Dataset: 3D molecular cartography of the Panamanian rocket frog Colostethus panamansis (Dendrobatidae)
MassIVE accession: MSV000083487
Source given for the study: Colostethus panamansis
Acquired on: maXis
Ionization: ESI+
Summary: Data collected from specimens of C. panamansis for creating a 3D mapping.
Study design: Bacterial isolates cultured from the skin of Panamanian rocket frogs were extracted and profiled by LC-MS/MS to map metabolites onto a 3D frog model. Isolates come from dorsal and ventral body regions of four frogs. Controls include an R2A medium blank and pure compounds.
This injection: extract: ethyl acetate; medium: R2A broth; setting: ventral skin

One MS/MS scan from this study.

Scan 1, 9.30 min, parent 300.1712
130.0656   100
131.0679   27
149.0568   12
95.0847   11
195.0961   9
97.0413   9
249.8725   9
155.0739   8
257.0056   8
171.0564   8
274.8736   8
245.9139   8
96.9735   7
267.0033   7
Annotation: Likely formula C17H21N3O2 ([M+H]+, ion C17H22N3O2+). Confidence 0.81.
Fragment ions: 95.0847 = C7H11+ | 97.0413 = C4H5N2O+ | 130.0656 = C9H8N+ | 171.0564 = C10H7N2O+
